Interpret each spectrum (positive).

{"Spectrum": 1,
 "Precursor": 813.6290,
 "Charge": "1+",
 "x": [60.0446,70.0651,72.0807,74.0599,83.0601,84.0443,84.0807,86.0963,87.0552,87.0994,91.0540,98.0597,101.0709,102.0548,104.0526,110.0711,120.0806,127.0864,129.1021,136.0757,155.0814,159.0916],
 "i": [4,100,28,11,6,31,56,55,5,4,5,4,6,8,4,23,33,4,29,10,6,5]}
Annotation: Small ions: 155.0814 C7H11N2O2+, 136.0757 C8H10NO+, 129.1021 C6H13N2O+, 120.0806 C8H10N+, 110.0711 C5H8N3+, 102.0548 C4H8NO2+, 101.0709 C4H9N2O+, 86.0963 C5H12N+, 84.0807 C5H10N+, 84.0443 C4H6NO+, 83.0601 C4H7N2+, 74.0599 C3H8NO+, 72.0807 C4H10N+, 70.0651 C4H8N+. Formula: undetermined. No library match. Elutes at 2.5 min.

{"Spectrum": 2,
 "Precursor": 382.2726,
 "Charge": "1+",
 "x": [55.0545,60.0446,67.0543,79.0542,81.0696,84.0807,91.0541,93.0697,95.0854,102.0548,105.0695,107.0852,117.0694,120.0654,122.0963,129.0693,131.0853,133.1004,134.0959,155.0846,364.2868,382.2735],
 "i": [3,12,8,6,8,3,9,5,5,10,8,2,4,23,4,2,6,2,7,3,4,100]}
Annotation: Tentative composition C25H36NO2+. This ion alone may not settle the call. Elutes at 3.2 min.
Peaks:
  382.2735 C25H36NO2+ (precursor)
  155.0846 C12H11+
  134.0959 C9H12N+
  133.1004 C10H13+
  131.0853 C10H11+
  129.0693 C10H9+
  122.0963 C8H12N+
  117.0694 C9H9+
  107.0852 C8H11+
  105.0695 C8H9+
  102.0548 C4H8NO2+
  95.0854 C7H11+
  93.0697 C7H9+
  91.0541 C7H7+
  84.0807 C5H10N+
  81.0696 C6H9+
  79.0542 C6H7+
  67.0543 C5H7+
  60.0446 C2H6NO+
  55.0545 C4H7+

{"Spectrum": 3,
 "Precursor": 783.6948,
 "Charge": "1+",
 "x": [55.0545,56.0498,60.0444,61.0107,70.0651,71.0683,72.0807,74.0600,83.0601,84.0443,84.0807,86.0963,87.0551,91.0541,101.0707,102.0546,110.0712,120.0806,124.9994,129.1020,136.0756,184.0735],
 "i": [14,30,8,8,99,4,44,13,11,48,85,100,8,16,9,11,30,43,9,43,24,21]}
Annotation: Small ions: 136.0756 C8H10NO+, 129.1020 C6H13N2O+, 120.0806 C8H10N+, 110.0712 C5H8N3+, 102.0546 C4H8NO2+, 101.0707 C4H9N2O+, 91.0541 C7H7+, 87.0551 C3H7N2O+, 86.0963 C5H12N+, 84.0807 C5H10N+, 84.0443 C4H6NO+, 83.0601 C4H7N2+, 74.0600 C3H8NO+, 72.0807 C4H10N+, 70.0651 C4H8N+, 60.0444 C2H6NO+, 56.0498 C3H6N+, 55.0545 C4H7+. Formula: undetermined. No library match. Elutes at 6.0 min.

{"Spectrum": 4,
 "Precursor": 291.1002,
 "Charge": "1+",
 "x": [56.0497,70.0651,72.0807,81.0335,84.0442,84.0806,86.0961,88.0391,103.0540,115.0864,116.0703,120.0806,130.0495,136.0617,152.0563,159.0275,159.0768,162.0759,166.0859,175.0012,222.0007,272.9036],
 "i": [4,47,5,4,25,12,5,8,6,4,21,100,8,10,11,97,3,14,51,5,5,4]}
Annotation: Small ions: 162.0759 C6H12NO4+, 136.0617 C5H6N5+, 130.0495 C5H8NO3+, 120.0806 C8H10N+, 116.0703 C5H10NO2+, 103.0540 C8H7+, 88.0391 C3H6NO2+, 86.0961 C5H12N+, 84.0806 C5H10N+, 84.0442 C4H6NO+, 70.0651 C4H8N+. Formula: undetermined. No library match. Elutes at 0.7 min.

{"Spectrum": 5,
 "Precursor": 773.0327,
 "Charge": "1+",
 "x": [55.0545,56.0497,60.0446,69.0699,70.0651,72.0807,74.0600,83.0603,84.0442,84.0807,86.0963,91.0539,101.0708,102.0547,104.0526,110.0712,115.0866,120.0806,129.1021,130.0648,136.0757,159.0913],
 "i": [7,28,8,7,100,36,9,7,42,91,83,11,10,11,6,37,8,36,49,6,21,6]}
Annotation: Small ions: 159.0913 C10H11N2+, 136.0757 C8H10NO+, 130.0648 C9H8N+, 129.1021 C6H13N2O+, 120.0806 C8H10N+, 115.0866 C5H11N2O+, 110.0712 C5H8N3+, 102.0547 C4H8NO2+, 101.0708 C4H9N2O+, 91.0539 C7H7+, 86.0963 C5H12N+, 84.0807 C5H10N+, 84.0442 C4H6NO+, 83.0603 C4H7N2+, 74.0600 C3H8NO+, 72.0807 C4H10N+, 70.0651 C4H8N+, 69.0699 C5H9+, 60.0446 C2H6NO+, 56.0497 C3H6N+, 55.0545 C4H7+. Formula: undetermined. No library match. Elutes at 6.0 min.

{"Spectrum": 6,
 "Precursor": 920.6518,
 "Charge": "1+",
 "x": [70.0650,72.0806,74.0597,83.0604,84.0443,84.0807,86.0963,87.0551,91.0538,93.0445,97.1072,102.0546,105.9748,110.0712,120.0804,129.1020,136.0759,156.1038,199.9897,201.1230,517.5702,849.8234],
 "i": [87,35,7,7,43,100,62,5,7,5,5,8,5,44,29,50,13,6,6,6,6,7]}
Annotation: Small ions: 136.0759 C8H10NO+, 129.1020 C6H13N2O+, 120.0804 C8H10N+, 110.0712 C5H8N3+, 102.0546 C4H8NO2+, 91.0538 C7H7+, 87.0551 C3H7N2O+, 86.0963 C5H12N+, 84.0807 C5H10N+, 84.0443 C4H6NO+, 83.0604 C4H7N2+, 74.0597 C3H8NO+, 72.0806 C4H10N+, 70.0650 C4H8N+. Formula: undetermined. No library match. Elutes at 6.3 min.

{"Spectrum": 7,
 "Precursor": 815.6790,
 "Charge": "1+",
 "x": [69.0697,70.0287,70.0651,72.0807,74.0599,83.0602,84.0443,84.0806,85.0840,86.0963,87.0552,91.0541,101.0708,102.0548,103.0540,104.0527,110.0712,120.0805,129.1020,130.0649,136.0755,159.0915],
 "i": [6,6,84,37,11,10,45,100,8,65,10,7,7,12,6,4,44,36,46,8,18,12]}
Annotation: Small ions: 159.0915 C10H11N2+, 136.0755 C8H10NO+, 130.0649 C9H8N+, 129.1020 C6H13N2O+, 120.0805 C8H10N+, 110.0712 C5H8N3+, 103.0540 C8H7+, 102.0548 C4H8NO2+, 101.0708 C4H9N2O+, 91.0541 C7H7+, 87.0552 C3H7N2O+, 86.0963 C5H12N+, 84.0806 C5H10N+, 84.0443 C4H6NO+, 83.0602 C4H7N2+, 74.0599 C3H8NO+, 72.0807 C4H10N+, 70.0651 C4H8N+, 70.0287 C3H4NO+, 69.0697 C5H9+. Formula: undetermined. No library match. Elutes at 6.1 min.

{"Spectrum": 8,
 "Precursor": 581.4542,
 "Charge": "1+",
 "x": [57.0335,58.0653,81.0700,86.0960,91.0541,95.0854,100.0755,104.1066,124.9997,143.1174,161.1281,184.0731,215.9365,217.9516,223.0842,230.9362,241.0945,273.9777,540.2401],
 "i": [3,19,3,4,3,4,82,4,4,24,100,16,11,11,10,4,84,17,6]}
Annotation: Ion formula C38H61O4+; adduct and structure open. A better scan would help confirm this. Some main peaks are unassigned, so the spectrum may be mixed. Elutes at 3.0 min.

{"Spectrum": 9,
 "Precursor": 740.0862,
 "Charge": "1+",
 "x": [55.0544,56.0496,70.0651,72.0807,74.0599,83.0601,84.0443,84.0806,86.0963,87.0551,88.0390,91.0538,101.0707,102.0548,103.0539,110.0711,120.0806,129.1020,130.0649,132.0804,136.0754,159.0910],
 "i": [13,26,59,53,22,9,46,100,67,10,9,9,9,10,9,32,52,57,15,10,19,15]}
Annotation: Small ions: 159.0910 C10H11N2+, 136.0754 C8H10NO+, 132.0804 C9H10N+, 130.0649 C9H8N+, 129.1020 C6H13N2O+, 120.0806 C8H10N+, 110.0711 C5H8N3+, 103.0539 C8H7+, 102.0548 C4H8NO2+, 101.0707 C4H9N2O+, 91.0538 C7H7+, 88.0390 C3H6NO2+, 87.0551 C3H7N2O+, 86.0963 C5H12N+, 84.0806 C5H10N+, 84.0443 C4H6NO+, 83.0601 C4H7N2+, 74.0599 C3H8NO+, 72.0807 C4H10N+, 70.0651 C4H8N+, 56.0496 C3H6N+, 55.0544 C4H7+. Formula: undetermined. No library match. Elutes at 6.1 min.

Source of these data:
Organism or sample type: Mus musculus
Acquired on: Q Exactive
Time: 12 days post infection
Material: small intestine tissue
Distance from anus: 35 cm
Setting: jejunum
Treatment: Trypanosoma cruzi infection
Health: Chagas disease
Method: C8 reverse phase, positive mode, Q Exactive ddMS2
Project: Mice GIMap Small-Intestine Positive
